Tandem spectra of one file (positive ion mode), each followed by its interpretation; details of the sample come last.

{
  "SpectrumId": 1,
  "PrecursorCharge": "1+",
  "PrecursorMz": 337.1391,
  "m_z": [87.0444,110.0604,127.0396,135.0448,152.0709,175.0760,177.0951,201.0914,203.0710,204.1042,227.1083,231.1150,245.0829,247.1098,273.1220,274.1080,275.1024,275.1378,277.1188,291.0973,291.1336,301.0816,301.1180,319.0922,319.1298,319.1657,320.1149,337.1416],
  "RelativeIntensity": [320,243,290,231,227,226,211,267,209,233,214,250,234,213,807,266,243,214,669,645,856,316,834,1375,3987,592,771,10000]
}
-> Fragments with one fitting formula: 152.0709 C8H10NO2+, 127.0396 C6H7O3+, 110.0604 C6H8NO+, 87.0444 C4H7O2+. It comes off at 2.2 min.

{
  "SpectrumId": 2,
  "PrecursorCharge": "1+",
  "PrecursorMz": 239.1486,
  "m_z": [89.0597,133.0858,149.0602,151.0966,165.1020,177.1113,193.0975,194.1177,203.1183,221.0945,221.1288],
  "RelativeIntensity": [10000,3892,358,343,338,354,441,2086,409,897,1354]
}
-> Fragments with one fitting formula: 89.0597 C4H9O2+. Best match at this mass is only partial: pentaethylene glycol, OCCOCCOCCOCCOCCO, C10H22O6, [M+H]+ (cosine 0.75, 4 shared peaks). It comes off at 2.3 min.

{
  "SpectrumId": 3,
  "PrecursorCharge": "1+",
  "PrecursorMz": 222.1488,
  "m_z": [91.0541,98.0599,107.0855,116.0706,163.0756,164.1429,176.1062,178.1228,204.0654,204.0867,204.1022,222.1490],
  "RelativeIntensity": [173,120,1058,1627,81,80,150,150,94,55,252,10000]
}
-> Fragments with one fitting formula: 116.0706 C5H10NO2+, 107.0855 C8H11+, 91.0541 C7H7+. It comes off at 2.3 min.

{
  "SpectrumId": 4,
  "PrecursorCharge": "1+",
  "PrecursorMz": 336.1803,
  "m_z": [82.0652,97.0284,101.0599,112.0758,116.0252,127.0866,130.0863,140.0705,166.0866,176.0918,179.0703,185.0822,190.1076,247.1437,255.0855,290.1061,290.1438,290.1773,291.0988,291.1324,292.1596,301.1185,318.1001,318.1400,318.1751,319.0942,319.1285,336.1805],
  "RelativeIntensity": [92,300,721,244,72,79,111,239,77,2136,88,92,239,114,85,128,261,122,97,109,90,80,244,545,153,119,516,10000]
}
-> Fragments with one fitting formula: 130.0863 C6H12NO2+, 112.0758 C6H10NO+, 101.0599 C5H9O2+, 97.0284 C5H5O2+. It comes off at 2.3 min.

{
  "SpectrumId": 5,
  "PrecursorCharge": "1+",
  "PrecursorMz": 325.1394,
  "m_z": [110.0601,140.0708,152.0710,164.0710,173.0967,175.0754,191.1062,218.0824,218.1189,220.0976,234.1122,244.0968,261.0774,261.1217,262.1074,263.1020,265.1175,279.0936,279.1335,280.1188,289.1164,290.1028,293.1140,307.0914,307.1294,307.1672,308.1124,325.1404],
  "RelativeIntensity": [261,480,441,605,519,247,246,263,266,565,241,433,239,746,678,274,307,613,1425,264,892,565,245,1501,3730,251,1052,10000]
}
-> Fragments with one fitting formula: 152.0710 C8H10NO2+, 140.0708 C7H10NO2+, 110.0601 C6H8NO+. It comes off at 2.3 min.

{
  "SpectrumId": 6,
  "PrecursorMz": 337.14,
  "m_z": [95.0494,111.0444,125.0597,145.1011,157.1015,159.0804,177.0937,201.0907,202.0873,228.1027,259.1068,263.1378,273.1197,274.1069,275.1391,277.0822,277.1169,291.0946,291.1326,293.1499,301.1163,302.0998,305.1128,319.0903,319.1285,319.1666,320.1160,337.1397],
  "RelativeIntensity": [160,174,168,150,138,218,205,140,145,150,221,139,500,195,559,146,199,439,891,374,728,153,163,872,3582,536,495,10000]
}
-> Unassigned. It comes off at 2.3 min.

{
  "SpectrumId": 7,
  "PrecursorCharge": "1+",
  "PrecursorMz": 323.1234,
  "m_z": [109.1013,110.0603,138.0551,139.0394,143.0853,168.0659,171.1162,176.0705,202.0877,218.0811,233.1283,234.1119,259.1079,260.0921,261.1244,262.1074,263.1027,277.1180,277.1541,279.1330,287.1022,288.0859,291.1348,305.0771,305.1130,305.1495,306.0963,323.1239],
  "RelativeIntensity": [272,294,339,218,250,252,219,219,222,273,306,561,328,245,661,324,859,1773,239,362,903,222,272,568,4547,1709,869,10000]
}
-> Fragments with one fitting formula: 168.0659 C8H10NO3+, 143.0853 C11H11+, 138.0551 C7H8NO2+, 110.0603 C6H8NO+, 109.1013 C8H13+. It comes off at 2.2 min.

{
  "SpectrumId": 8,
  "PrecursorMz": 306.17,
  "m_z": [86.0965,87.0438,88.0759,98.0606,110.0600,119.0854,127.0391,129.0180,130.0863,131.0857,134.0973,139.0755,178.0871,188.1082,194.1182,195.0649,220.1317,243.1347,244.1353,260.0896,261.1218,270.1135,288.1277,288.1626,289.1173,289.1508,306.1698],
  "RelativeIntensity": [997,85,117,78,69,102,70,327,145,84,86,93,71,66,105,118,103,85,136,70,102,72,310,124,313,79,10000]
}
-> Fragments with one fitting formula: 134.0973 C9H12N+, 131.0857 C10H11+, 130.0863 C6H12NO2+, 127.0391 C6H7O3+, 119.0854 C9H11+, 110.0600 C6H8NO+, 98.0606 C5H8NO+, 88.0759 C4H10NO+, 87.0438 C4H7O2+, 86.0965 C5H12N+. It comes off at 2.2 min.

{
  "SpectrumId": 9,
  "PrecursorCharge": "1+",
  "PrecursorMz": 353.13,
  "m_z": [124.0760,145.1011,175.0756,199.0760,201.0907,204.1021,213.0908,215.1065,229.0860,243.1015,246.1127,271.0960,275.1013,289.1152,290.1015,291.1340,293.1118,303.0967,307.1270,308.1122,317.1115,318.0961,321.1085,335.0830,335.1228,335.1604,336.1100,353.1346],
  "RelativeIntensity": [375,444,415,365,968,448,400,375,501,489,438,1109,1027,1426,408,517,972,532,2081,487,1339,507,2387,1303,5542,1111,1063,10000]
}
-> Reads as calcium adduct ion (CaC11H27N3O5S+). It comes off at 2.2 min.

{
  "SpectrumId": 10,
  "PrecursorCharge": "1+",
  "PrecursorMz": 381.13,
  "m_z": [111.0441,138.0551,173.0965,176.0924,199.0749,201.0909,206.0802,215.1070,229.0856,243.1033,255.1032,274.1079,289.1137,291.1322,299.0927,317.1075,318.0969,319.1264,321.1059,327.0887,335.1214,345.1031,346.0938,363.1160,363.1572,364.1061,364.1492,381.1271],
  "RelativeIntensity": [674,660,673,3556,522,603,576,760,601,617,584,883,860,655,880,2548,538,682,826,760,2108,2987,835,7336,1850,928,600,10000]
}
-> Fragments with one fitting formula: 138.0551 C7H8NO2+, 111.0441 C6H7O2+. It comes off at 2.2 min.

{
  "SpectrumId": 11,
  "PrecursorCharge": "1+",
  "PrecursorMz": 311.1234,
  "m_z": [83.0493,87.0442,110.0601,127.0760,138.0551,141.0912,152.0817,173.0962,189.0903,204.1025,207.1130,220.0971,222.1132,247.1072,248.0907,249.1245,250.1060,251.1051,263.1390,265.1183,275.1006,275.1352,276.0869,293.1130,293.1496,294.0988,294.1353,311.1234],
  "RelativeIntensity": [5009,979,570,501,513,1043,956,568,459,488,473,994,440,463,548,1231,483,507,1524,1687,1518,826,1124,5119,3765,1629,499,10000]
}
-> Fragments with one fitting formula: 152.0817 C7H10N3O+, 141.0912 C8H13O2+, 138.0551 C7H8NO2+, 127.0760 C7H11O2+, 110.0601 C6H8NO+, 87.0442 C4H7O2+, 83.0493 C5H7O+. It comes off at 2.2 min.

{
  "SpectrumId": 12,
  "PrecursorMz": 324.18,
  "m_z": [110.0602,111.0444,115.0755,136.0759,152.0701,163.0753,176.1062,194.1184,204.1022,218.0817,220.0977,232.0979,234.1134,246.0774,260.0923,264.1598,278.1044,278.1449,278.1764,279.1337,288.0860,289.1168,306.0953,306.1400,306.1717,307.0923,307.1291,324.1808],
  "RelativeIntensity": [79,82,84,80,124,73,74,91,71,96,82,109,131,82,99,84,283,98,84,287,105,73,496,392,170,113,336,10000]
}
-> Fragments with one fitting formula: 136.0759 C8H10NO+, 115.0755 C6H11O2+, 111.0444 C6H7O2+, 110.0602 C6H8NO+. It comes off at 2.2 min.

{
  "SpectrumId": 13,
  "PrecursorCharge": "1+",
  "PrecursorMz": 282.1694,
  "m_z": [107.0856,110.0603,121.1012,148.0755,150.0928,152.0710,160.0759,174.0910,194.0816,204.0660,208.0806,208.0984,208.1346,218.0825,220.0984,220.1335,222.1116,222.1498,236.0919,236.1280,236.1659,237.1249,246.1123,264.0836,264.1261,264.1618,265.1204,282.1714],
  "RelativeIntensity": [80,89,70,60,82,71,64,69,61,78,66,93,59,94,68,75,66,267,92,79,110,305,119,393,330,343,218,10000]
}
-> Fragments with one fitting formula: 152.0710 C8H10NO2+, 121.1012 C9H13+, 110.0603 C6H8NO+, 107.0856 C8H11+. It comes off at 2.3 min.

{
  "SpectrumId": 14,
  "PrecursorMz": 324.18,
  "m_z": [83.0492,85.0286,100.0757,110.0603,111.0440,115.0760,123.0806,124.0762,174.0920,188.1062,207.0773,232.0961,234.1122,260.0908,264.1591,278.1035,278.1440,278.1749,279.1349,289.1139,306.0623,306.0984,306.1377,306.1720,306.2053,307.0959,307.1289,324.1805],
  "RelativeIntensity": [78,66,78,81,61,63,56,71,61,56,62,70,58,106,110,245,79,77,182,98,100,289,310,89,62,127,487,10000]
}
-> Fragments with one fitting formula: 124.0762 C7H10NO+, 123.0806 C8H11O+, 115.0760 C6H11O2+, 111.0440 C6H7O2+, 110.0603 C6H8NO+, 100.0757 C5H10NO+, 85.0286 C4H5O2+, 83.0492 C5H7O+. It comes off at 2.1 min.

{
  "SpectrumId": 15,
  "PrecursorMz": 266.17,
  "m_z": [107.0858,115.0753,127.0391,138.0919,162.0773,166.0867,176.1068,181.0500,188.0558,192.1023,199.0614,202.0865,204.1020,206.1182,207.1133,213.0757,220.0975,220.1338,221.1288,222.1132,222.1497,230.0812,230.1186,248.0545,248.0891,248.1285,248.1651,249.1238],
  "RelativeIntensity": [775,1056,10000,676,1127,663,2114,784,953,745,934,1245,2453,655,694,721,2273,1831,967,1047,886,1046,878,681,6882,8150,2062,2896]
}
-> Fragments with one fitting formula: 115.0753 C6H11O2+, 107.0858 C8H11+. It comes off at 2.2 min.

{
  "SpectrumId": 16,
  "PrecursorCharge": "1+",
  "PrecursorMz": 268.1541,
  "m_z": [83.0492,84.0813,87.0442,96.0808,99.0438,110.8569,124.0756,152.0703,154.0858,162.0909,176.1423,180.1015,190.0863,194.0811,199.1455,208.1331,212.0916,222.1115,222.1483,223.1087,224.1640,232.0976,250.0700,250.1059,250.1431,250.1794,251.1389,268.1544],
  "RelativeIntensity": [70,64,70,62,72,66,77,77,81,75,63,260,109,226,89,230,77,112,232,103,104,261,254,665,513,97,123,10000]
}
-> Fragments with one fitting formula: 96.0808 C6H10N+, 87.0442 C4H7O2+, 84.0813 C5H10N+, 83.0492 C5H7O+. It comes off at 2.2 min.

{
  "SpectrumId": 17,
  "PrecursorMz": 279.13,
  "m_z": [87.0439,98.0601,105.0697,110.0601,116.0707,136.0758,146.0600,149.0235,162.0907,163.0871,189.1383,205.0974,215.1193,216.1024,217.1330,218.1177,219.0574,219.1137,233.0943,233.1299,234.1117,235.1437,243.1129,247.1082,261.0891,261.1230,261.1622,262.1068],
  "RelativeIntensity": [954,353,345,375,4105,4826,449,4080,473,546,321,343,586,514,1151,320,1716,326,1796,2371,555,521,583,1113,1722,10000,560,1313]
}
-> Fragments with one fitting formula: 136.0758 C8H10NO+, 116.0707 C5H10NO2+, 87.0439 C4H7O2+. It comes off at 2.2 min.

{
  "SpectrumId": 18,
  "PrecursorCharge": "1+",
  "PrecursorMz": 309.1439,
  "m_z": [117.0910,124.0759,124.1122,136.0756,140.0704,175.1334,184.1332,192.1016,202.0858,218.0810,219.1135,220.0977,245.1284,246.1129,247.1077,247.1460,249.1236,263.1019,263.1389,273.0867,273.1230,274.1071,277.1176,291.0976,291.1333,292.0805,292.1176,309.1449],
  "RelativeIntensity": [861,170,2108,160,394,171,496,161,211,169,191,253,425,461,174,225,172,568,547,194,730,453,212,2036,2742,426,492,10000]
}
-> Fragments with one fitting formula: 124.1122 C8H14N+, 124.0759 C7H10NO+, 117.0910 C6H13O2+. It comes off at 2.1 min.

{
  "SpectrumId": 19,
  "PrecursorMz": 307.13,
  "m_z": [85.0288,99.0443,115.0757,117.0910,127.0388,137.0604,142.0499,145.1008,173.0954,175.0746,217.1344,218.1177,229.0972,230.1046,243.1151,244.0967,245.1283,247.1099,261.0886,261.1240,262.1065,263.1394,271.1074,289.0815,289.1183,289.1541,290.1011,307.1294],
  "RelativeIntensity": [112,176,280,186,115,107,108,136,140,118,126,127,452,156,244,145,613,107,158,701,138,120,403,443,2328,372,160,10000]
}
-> Fragments with one fitting formula: 145.1008 C11H13+, 117.0910 C6H13O2+, 115.0757 C6H11O2+, 99.0443 C5H7O2+. It comes off at 2.1 min.

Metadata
Source given for the study: environmental samples
MS platform: Q Exactive
Preparation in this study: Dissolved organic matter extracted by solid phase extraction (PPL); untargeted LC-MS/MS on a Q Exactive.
Sample: extract: solid phase extraction PPL; setting: coral reef incubation experiment; material: coral reef dissolved organic matter (PPL extract)
Study: Coral reef DOM - REACTOME Hawaii 2017
Repository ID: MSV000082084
